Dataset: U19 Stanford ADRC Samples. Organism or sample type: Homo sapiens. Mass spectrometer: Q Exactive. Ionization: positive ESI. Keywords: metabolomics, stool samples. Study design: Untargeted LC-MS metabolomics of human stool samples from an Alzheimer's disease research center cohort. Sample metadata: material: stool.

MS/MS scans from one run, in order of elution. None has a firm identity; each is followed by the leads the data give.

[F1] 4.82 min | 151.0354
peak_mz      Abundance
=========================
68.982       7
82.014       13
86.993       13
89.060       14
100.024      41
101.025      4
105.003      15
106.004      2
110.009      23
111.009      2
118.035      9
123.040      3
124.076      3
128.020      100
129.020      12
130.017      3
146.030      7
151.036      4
Likely magnesium adduct ion: MgC5H7N2O2+. (p = 0.79)

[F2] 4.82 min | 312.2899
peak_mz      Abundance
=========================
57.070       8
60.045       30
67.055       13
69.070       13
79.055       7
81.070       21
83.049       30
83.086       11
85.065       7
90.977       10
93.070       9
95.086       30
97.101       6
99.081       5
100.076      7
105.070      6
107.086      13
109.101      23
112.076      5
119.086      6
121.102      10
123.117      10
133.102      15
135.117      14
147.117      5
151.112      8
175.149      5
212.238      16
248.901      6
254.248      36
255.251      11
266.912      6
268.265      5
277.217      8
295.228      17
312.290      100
Best ion formula, uncertain: C19H38NO2+. (p = 0.77).
Peak assignments: m/z 57.070 C4H9+ | m/z 60.045 C2H6NO+ | m/z 67.055 C5H7+ | m/z 69.070 C5H9+ | m/z 79.055 C6H7+ | m/z 81.070 C6H9+ | m/z 83.049 C5H7O+ | m/z 83.086 C6H11+ | m/z 85.065 C5H9O+ | m/z 93.070 C7H9+ | m/z 95.086 C7H11+ | m/z 97.101 C7H13+ | m/z 99.081 C6H11O+ | m/z 100.076 C5H10NO+ | m/z 105.070 C8H9+ | m/z 107.086 C8H11+ | m/z 109.101 C8H13+ | m/z 112.076 C6H10NO+ | m/z 119.086 C9H11+ | m/z 121.102 C9H13+ | m/z 123.117 C9H15+ | m/z 133.102 C10H13+ | m/z 135.117 C10H15+ | m/z 147.117 C11H15+ | m/z 151.112 C10H15O+ | m/z 212.238 C14H30N+ | m/z 254.248 C16H32NO+ (C3H6O lost) | m/z 312.290 precursor

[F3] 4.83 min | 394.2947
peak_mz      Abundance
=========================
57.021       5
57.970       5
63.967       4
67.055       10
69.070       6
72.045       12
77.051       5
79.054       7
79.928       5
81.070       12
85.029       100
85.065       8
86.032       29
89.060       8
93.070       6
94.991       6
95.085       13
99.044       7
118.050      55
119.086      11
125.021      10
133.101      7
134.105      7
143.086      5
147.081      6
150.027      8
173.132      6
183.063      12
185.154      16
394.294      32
Best ion formula, uncertain: C23H40NO4+. A better scan would help confirm this. (p = 0.79).
Peak assignments: m/z 67.055 C5H7+ | m/z 69.070 C5H9+ | m/z 72.045 C3H6NO+ | m/z 79.054 C6H7+ | m/z 81.070 C6H9+ | m/z 85.029 C4H5O2+ | m/z 85.065 C5H9O+ | m/z 93.070 C7H9+ | m/z 95.085 C7H11+ | m/z 99.044 C5H7O2+ | m/z 118.050 C4H8NO3+ | m/z 119.086 C9H11+ | m/z 133.101 C10H13+ | m/z 143.086 C11H11+ | m/z 147.081 C10H11O+ | m/z 173.132 C13H17+ | m/z 185.154 C11H21O2+ | m/z 394.294 precursor

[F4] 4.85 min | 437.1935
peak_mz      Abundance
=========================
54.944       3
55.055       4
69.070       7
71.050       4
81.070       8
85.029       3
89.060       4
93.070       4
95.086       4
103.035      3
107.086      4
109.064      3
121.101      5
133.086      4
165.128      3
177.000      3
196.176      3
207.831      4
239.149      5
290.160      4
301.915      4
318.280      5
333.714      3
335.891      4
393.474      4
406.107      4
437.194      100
Best ion formula, uncertain: C24H30NaO6+. (p = 0.59).
Peak assignments: m/z 55.055 C4H7+ | m/z 69.070 C5H9+ | m/z 71.050 C4H7O+ | m/z 81.070 C6H9+ | m/z 85.029 C4H5O2+ | m/z 93.070 C7H9+ | m/z 95.086 C7H11+ | m/z 107.086 C8H11+ | m/z 121.101 C9H13+ | m/z 165.128 C11H17O+ | m/z 239.149 C10H23O6+ | m/z 437.194 precursor

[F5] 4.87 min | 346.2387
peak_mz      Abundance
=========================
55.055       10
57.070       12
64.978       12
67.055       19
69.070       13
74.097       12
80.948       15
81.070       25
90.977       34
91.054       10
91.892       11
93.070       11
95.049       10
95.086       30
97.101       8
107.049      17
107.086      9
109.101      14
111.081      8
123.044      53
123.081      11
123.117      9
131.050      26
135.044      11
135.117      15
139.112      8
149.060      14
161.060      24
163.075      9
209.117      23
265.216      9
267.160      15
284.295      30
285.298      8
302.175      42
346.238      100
C21H32NO3+; most likely C21H31NO3 as [M+H]+. No structure assigned. A better scan would help confirm this. (p = 0.84).
Peak assignments: m/z 55.055 C4H7+ | m/z 57.070 C4H9+ | m/z 67.055 C5H7+ | m/z 69.070 C5H9+ | m/z 74.097 C4H12N+ | m/z 81.070 C6H9+ | m/z 91.054 C7H7+ | m/z 93.070 C7H9+ | m/z 95.049 C6H7O+ | m/z 95.086 C7H11+ | m/z 97.101 C7H13+ | m/z 107.049 C7H7O+ | m/z 107.086 C8H11+ | m/z 109.101 C8H13+ | m/z 111.081 C7H11O+ | m/z 123.044 C7H7O2+ | m/z 123.081 C8H11O+ | m/z 123.117 C9H15+ | m/z 131.050 C9H7O+ | m/z 135.044 C8H7O2+ | m/z 135.117 C10H15+ | m/z 139.112 C9H15O+ | m/z 149.060 C9H9O2+ | m/z 161.060 C10H9O2+ | m/z 163.075 C10H11O2+ | m/z 209.117 C12H17O3+ | m/z 265.216 C17H29O2+ (C4H3NO lost) | m/z 302.175 C18H24NO3+ (C3H8 lost) | m/z 346.238 precursor
Possible structures for C21H31NO3 [M+H]+ (probability): CC(C)CNC(=O)C=CC=CCCCCCCc1ccc(O)c(O)c1 (in silico), p=0.20 | none of these, p=0.80

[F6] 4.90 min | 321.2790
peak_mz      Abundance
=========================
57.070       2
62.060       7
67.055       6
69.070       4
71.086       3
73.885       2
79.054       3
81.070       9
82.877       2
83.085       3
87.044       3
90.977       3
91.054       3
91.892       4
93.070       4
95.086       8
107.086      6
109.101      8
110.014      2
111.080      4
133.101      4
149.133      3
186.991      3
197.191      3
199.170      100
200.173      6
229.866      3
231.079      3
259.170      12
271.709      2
C21H37O2+; most likely C21H36O2 as [M+H]+. No structure assigned. (p = 0.72).
Peak assignments: m/z 67.055 C5H7+ | m/z 81.070 C6H9+ | m/z 93.070 C7H9+ | m/z 95.086 C7H11+ | m/z 107.086 C8H11+ | m/z 109.101 C8H13+ | m/z 111.080 C7H11O+ | m/z 199.170 C12H23O2+
Possible structures for C21H36O2 [M+H]+ (probability): pregnanediol, CC(O)C1CCC2C3CCC4CC(O)CCC4(C)C3CCC12C, p=0.11 | none of these, p=0.89

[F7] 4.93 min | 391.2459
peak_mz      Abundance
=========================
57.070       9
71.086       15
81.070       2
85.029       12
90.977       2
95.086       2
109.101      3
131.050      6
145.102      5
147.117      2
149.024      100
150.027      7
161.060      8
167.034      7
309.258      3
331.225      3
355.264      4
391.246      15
C21H36NaO5+; most likely C21H36O5 as [M+Na]+. No structure assigned. A better scan would help confirm this. (p = 0.70).
Peak assignments: m/z 57.070 C4H9+ | m/z 71.086 C5H11+ | m/z 85.029 C4H5O2+ | m/z 131.050 C9H7O+ | m/z 145.102 C11H13+ | m/z 149.024 C8H5O3+ | m/z 161.060 C10H9O2+ | m/z 167.034 C8H7O4+ | m/z 391.246 precursor

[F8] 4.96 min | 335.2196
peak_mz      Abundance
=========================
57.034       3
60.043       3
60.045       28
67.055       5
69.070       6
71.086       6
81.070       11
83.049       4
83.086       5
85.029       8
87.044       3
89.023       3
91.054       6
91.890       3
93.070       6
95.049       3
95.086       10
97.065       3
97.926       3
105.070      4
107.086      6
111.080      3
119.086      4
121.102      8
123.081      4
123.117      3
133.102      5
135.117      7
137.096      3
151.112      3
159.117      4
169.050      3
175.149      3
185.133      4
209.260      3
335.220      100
Best ion formula, uncertain: C18H32NaO4+. A better scan would help confirm this. (p = 0.84).
Peak assignments: m/z 57.034 C3H5O+ | m/z 67.055 C5H7+ | m/z 69.070 C5H9+ | m/z 71.086 C5H11+ | m/z 81.070 C6H9+ | m/z 83.049 C5H7O+ | m/z 83.086 C6H11+ | m/z 85.029 C4H5O2+ | m/z 87.044 C4H7O2+ | m/z 89.023 C3H5O3+ | m/z 91.054 C7H7+ | m/z 93.070 C7H9+ | m/z 95.049 C6H7O+ | m/z 95.086 C7H11+ | m/z 97.065 C6H9O+ | m/z 105.070 C8H9+ | m/z 107.086 C8H11+ | m/z 111.080 C7H11O+ | m/z 119.086 C9H11+ | m/z 121.102 C9H13+ | m/z 123.081 C8H11O+ | m/z 123.117 C9H15+ | m/z 133.102 C10H13+ | m/z 135.117 C10H15+ | m/z 137.096 C9H13O+ | m/z 151.112 C10H15O+ | m/z 159.117 C12H15+ | m/z 175.149 C13H19+ | m/z 335.220 precursor

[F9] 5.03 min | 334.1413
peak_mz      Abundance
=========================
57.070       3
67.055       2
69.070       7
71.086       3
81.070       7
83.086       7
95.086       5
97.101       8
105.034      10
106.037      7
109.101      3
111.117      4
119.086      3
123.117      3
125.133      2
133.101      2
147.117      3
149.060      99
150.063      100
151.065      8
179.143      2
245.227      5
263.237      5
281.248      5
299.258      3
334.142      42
The ion is C19H21NNaO3+. This ion alone may not settle the call. (p = 0.98).
Peak assignments: m/z 69.070 C5H9+ | m/z 81.070 C6H9+ | m/z 83.086 C6H11+ | m/z 95.086 C7H11+ | m/z 97.101 C7H13+ | m/z 105.034 C7H5O+ | m/z 149.060 C9H9O2+ | m/z 334.142 precursor

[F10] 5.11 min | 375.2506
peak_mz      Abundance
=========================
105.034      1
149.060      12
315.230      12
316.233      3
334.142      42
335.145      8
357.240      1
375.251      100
C21H36NaO4+; most likely C21H36O4 as [M+Na]+. No structure assigned.

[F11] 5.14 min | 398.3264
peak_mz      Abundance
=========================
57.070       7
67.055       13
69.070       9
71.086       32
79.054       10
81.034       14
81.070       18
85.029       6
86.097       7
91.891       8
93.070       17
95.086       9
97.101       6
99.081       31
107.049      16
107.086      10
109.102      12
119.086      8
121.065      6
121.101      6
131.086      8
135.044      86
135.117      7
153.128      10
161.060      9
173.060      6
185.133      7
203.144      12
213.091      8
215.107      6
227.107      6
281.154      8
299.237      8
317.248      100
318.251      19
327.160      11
C23H44NO4+; most likely C23H40O4 as [M+NH4]+. No structure assigned. (p = 0.82).
Peak assignments: m/z 57.070 C4H9+ | m/z 67.055 C5H7+ | m/z 69.070 C5H9+ | m/z 71.086 C5H11+ | m/z 79.054 C6H7+ | m/z 81.034 C5H5O+ | m/z 81.070 C6H9+ | m/z 85.029 C4H5O2+ | m/z 93.070 C7H9+ | m/z 95.086 C7H11+ | m/z 97.101 C7H13+ | m/z 99.081 C6H11O+ | m/z 107.049 C7H7O+ | m/z 107.086 C8H11+ | m/z 109.102 C8H13+ | m/z 119.086 C9H11+ | m/z 121.065 C8H9O+ | m/z 121.101 C9H13+ | m/z 131.086 C10H11+ | m/z 135.044 C8H7O2+ | m/z 135.117 C10H15+ | m/z 153.128 C10H17O+ | m/z 161.060 C10H9O2+ | m/z 185.133 C14H17+ | m/z 203.144 C14H19O+ | m/z 299.237 C21H31O+ (C2H13NO3 lost) | m/z 317.248 C21H33O2+ (C2H11NO2 lost)

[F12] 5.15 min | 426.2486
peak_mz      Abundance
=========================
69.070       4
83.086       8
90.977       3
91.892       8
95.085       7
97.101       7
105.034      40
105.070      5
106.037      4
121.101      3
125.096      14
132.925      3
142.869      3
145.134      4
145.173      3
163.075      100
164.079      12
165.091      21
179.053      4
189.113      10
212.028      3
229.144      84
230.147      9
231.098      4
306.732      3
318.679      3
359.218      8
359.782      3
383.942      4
C22H36NO7+; most likely C22H32O7 as [M+NH4]+. No structure assigned. (p = 0.86).
Peak assignments: m/z 83.086 C6H11+ | m/z 95.085 C7H11+ | m/z 97.101 C7H13+ | m/z 105.034 C7H5O+ | m/z 105.070 C8H9+ | m/z 125.096 C8H13O+ | m/z 163.075 C10H11O2+ | m/z 165.091 C10H13O2+ | m/z 189.113 C9H17O4+ | m/z 229.144 C12H21O4+

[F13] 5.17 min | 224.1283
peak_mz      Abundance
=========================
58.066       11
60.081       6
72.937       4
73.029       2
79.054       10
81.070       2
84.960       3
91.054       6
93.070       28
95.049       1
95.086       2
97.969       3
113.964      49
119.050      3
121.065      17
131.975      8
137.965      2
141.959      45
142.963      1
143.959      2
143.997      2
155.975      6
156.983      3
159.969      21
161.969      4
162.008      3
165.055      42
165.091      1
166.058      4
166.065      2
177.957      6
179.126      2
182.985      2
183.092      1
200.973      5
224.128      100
The ion is C12H18NO3+.

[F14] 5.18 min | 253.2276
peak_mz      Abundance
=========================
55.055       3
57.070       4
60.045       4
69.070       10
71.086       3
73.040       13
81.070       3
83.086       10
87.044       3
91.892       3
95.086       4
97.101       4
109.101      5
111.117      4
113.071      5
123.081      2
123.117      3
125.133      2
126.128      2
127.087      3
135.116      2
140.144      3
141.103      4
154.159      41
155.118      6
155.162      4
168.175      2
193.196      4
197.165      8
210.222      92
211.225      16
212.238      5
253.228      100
Best ion formula, uncertain: C15H29N2O+. (p = 0.68).
Peak assignments: m/z 57.070 C4H9+ | m/z 69.070 C5H9+ | m/z 73.040 C2H5N2O+ | m/z 83.086 C6H11+ | m/z 95.086 C7H11+ | m/z 109.101 C8H13+ | m/z 111.117 C8H15+ | m/z 113.071 C5H9N2O+ | m/z 141.103 C7H13N2O+ | m/z 154.159 C10H20N+ (C5H9NO lost) | m/z 155.118 C8H15N2O+ (C7H14 lost) | m/z 193.196 C14H25+ (CH4N2O lost) | m/z 197.165 C11H21N2O+ (C4H8 lost) | m/z 210.222 C14H28N+ (HNCO lost) | m/z 253.228 precursor

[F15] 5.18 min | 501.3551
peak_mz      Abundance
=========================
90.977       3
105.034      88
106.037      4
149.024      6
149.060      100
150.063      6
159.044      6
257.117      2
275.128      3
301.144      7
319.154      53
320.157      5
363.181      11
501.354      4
C29H50NaO5+; most likely C29H50O5 as [M+Na]+. No structure assigned. (p = 0.74).
Peak assignments: m/z 105.034 C7H5O+ | m/z 149.024 C8H5O3+ | m/z 149.060 C9H9O2+ | m/z 159.044 C10H7O2+ | m/z 501.354 precursor
Possible structures for C29H50O5 [M+Na]+ (probability): 2-[2-(2-hexadecoxyethoxy)ethoxy]ethyl benzoate, CCCCCCCCCCCCCCCCOCCOCCOCCOC(=O)c1ccccc1, p=0.49 | none of these, p=0.51

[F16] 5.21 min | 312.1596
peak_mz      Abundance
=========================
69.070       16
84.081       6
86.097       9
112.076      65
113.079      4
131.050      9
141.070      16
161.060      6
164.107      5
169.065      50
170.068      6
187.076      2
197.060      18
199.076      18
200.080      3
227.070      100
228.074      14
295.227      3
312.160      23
Likely Piperettine, O=C(C=CC=CC=Cc1ccc2c(c1)OCO2)N1CCCCC1 (C19H21NO3, [M+H]+). Class: Benzodioxoles. (p = 0.72).
Peak assignments: m/z 69.070 C5H9+ | m/z 84.081 C5H10N+ tetrahydropyridinium (piperidine type) | m/z 86.097 C5H12N+ (piece *N1CCCCC1) | m/z 112.076 C6H10NO+ (piece *C(=O)N1CCCCC1) | m/z 131.050 C9H7O+ | m/z 141.070 C11H9+ | m/z 161.060 C10H9O2+ | m/z 164.107 C10H14NO+ (piece *C=CC=CC(=O)N1CCCCC1) | m/z 169.065 C12H9O+ | m/z 197.060 C13H9O2+ | m/z 199.076 C13H11O2+ (piece *C=CC=CC=Cc1ccc2c(c1)OCO2) | m/z 227.070 C14H11O3+ (piece *C(=O)C=CC=CC=Cc1ccc2c(c1)OCO2) | m/z 312.160 precursor
Possible structures for C19H21NO3 [M+H]+ (probability): Piperettine, O=C(C=CC=CC=Cc1ccc2c(c1)OCO2)N1CCCCC1, p=0.72 | none of these, p=0.28
